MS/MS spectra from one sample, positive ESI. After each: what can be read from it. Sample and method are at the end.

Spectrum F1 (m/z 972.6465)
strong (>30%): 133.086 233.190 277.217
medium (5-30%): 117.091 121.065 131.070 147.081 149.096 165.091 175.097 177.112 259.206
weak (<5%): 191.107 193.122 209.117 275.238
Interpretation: Likely formula C48H90O18 ([M+NH4]+, ion C48H94NO18+). Elutes at 761 s.
Peak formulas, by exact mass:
  m/z 117.091 C6H13O2+
  m/z 121.065 C8H9O+
  m/z 131.070 C6H11O3+
  m/z 133.086 C6H13O3+
  m/z 147.081 C10H11O+
  m/z 149.096 C10H13O+
  m/z 165.091 C10H13O2+
  m/z 175.097 C8H15O4+
  m/z 177.112 C8H17O4+
  m/z 191.107 C12H15O2+
  m/z 193.122 C12H17O2+
  m/z 209.117 C12H17O3+
  m/z 233.190 C16H25O+
  m/z 259.206 C18H27O+
  m/z 275.238 C19H31O+
  m/z 277.217 C18H29O2+
Chance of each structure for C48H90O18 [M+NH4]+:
  CC(C)(C)CC(C)(C)c1ccc(OCCOCCOCCOCCOCCOCCOCCOCCOCCOCCOCCOCCOCCOCCOCCOCCOCCO)cc1, p=0.20
  CCCCCCCCc1ccc(OCCOCCOCCOCCOCCOCCOCCOCCOCCOCCOCCOCCOCCOCCOCCOCCOCCO)cc1, p=0.18
  something else, p=0.62

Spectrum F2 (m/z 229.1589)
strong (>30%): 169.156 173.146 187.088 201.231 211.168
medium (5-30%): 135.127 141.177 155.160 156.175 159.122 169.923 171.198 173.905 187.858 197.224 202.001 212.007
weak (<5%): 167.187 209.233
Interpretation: Composition C16H21O+; not identified further. This scan alone may not settle the call. Some main peaks are unassigned, so the spectrum may be mixed. Elutes at 774 s.

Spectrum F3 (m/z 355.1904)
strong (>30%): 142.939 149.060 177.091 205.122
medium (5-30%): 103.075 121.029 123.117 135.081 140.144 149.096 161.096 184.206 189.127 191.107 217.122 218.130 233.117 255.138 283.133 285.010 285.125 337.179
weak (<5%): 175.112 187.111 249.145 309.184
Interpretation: [M+H]+ of C22H26O4; a weak lead is 1,6-bis(4-ethoxyphenyl)hexane-1,6-dione, CCOc1ccc(C(=O)CCCCC(=O)c2ccc(OCC)cc2)cc1 or something close to it. Elutes at 744 s.
Peak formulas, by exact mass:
  m/z 103.075 C5H11O2+
  m/z 121.029 C7H5O2+
  m/z 123.117 C9H15+
  m/z 135.081 C9H11O+
  m/z 149.060 C9H9O2+
  m/z 149.096 C10H13O+
  m/z 161.096 C11H13O+
  m/z 175.112 C12H15O+
  m/z 177.091 C11H13O2+
  m/z 187.111 C13H15O+
  m/z 189.127 C13H17O+
  m/z 191.107 C12H15O2+
  m/z 205.122 C13H17O2+
  m/z 217.122 C14H17O2+
  m/z 233.117 C14H17O3+
  m/z 255.138 C17H19O2+
  m/z 283.133 C18H19O3+ (loss of C4H8O)
  m/z 309.184 C21H25O2+ (loss of CH2O2)
  m/z 337.179 C22H25O3+ (loss of H2O)
Chance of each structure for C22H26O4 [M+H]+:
  1,6-bis(4-ethoxyphenyl)hexane-1,6-dione, CCOc1ccc(C(=O)CCCCC(=O)c2ccc(OCC)cc2)cc1, p=0.42
  5,5-bis(4-methoxy-3-methylphenyl)-3,4-dimethyloxolan-2-one, COc1ccc(C2(c3ccc(OC)c(C)c3)OC(=O)C(C)C2C)cc1C, p=0.04
  something else, p=0.54

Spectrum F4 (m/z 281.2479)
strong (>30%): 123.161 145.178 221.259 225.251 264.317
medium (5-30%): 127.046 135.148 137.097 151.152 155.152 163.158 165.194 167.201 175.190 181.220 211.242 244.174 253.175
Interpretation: Composition C18H33O2+; not identified further. This scan alone may not settle the call. Some main peaks are unassigned, so the spectrum may be mixed. Elutes at 743 s.

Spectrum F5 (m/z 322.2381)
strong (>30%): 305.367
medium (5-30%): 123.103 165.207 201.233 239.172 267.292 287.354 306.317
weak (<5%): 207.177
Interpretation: Best ion formula, uncertain: C19H32NO3+. This scan alone may not settle the call. Some main peaks are unassigned, so the spectrum may be mixed. Elutes at 756 s.

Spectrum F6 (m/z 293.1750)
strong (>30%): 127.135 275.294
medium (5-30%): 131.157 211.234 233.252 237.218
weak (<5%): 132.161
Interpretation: Best ion formula, uncertain: C17H25O4+. This scan alone may not settle the call. Some main peaks are unassigned, so the spectrum may be mixed. Elutes at 773 s.

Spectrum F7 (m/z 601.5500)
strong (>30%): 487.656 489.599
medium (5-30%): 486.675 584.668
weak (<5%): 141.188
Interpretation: Reads as inorganic or metal-containing ion. This scan alone may not settle the call. Elutes at 768 s.

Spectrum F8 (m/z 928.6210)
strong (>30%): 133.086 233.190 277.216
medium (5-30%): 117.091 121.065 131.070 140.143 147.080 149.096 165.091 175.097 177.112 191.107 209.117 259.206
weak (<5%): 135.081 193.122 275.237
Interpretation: [M+NH4]+ of C46H86O17; a weak lead is CCCCCCCCc1ccc(OCCOCCOCCOCCOCCOCCOCCOCCOCCOCCOCCOCCOCCOCCOCCOCCO)cc1 or something close to it. Elutes at 768 s.
Peak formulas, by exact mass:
  m/z 117.091 C6H13O2+
  m/z 121.065 C8H9O+
  m/z 131.070 C6H11O3+
  m/z 133.086 C6H13O3+
  m/z 135.081 C9H11O+
  m/z 147.080 C10H11O+
  m/z 149.096 C10H13O+
  m/z 165.091 C10H13O2+
  m/z 175.097 C8H15O4+
  m/z 177.112 C8H17O4+
  m/z 191.107 C12H15O2+
  m/z 193.122 C12H17O2+
  m/z 209.117 C12H17O3+
  m/z 233.190 C16H25O+
  m/z 259.206 C18H27O+
  m/z 275.237 C19H31O+
  m/z 277.216 C18H29O2+
Chance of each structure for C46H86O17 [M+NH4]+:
  CC(C)(C)CC(C)(C)c1ccc(OCCOCCOCCOCCOCCOCCOCCOCCOCCOCCOCCOCCOCCOCCOCCOCCO)cc1, p=0.27
  CCCCCCCCc1ccc(OCCOCCOCCOCCOCCOCCOCCOCCOCCOCCOCCOCCOCCOCCOCCOCCO)cc1, p=0.13
  something else, p=0.60

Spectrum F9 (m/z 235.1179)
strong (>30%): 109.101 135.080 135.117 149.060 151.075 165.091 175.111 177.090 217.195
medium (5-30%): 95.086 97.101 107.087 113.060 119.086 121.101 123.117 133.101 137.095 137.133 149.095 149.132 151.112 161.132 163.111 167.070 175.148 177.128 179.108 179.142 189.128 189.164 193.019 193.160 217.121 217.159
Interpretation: By mass alone: 161.132 C12H17+, 97.101 C7H13+, 95.086 C7H11+. No confident formula. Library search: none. Elutes at 751 s.

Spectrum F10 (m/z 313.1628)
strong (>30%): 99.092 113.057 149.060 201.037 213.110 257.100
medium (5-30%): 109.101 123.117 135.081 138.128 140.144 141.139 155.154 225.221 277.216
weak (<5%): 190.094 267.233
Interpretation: Likely formula C14H26O6 ([M+Na]+, ion C14H26NaO6+). Elutes at 754 s.
Peak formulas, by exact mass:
  m/z 109.101 C8H13+
  m/z 113.057 C4H10NaO2+
  m/z 123.117 C9H15+
  m/z 135.081 C9H11O+
  m/z 149.060 C9H9O2+
  m/z 201.037 C6H10NaO6+
  m/z 213.110 C9H18NaO4+
  m/z 257.100 C10H18NaO6+ (loss of C4H8)
Chance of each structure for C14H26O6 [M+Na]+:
  CC(C)(C)OC(=O)OCCCCOC(=O)OC(C)(C)C (in silico), p=0.14
  something else, p=0.86

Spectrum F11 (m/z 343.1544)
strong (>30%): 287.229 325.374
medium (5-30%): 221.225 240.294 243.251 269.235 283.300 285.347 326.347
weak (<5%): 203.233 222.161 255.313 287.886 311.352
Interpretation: Best ion formula, uncertain: C20H23O5+. This scan alone may not settle the call. Some main peaks are unassigned, so the spectrum may be mixed. Elutes at 764 s.

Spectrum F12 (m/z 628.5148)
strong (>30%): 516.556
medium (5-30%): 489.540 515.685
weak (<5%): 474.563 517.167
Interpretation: Reads as inorganic or metal-containing ion. This scan alone may not settle the call. Elutes at 747 s.

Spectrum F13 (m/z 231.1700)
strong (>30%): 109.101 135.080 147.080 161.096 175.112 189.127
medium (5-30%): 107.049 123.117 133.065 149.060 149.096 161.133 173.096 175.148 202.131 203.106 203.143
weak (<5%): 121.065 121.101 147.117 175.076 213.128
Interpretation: By mass alone: 123.117 C9H15+, 109.101 C8H13+. No confident formula. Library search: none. Elutes at 775 s.

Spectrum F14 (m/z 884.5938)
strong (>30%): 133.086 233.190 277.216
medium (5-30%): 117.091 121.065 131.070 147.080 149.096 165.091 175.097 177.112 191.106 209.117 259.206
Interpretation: Likely formula C44H82O16 ([M+NH4]+, ion C44H86NO16+). Elutes at 777 s.
Peak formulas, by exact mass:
  m/z 117.091 C6H13O2+
  m/z 121.065 C8H9O+
  m/z 131.070 C6H11O3+
  m/z 133.086 C6H13O3+
  m/z 147.080 C10H11O+
  m/z 149.096 C10H13O+
  m/z 165.091 C10H13O2+
  m/z 175.097 C8H15O4+
  m/z 177.112 C8H17O4+
  m/z 191.106 C12H15O2+
  m/z 209.117 C12H17O3+
  m/z 233.190 C16H25O+
  m/z 259.206 C18H27O+
  m/z 277.216 C18H29O2+
Chance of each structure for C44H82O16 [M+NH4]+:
  CC(C)(C)CC(C)(C)c1ccc(OCCOCCOCCOCCOCCOCCOCCOCCOCCOCCOCCOCCOCCOCCOCCO)cc1, p=0.42
  CCCCCCCCc1ccc(OCCOCCOCCOCCOCCOCCOCCOCCOCCOCCOCCOCCOCCOCCOCCO)cc1, p=0.12
  something else, p=0.46

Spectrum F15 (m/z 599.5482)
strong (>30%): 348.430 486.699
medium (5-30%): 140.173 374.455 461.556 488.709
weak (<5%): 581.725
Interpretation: Composition C35H67N8+; not identified further. This scan alone may not settle the call. Elutes at 758 s.

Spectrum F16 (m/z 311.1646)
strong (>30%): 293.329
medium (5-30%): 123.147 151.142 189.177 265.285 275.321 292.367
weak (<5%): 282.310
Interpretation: Composition C20H23O3+; not identified further. This scan alone may not settle the call. Some main peaks are unassigned, so the spectrum may be mixed. Elutes at 764 s.

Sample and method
Species: Homo sapiens
Instrument: LTQ Orbitrap Velos
Material: primary human airway epithelial cells
Time: 12 h
Treatment: icMERS-CoV infection
Method: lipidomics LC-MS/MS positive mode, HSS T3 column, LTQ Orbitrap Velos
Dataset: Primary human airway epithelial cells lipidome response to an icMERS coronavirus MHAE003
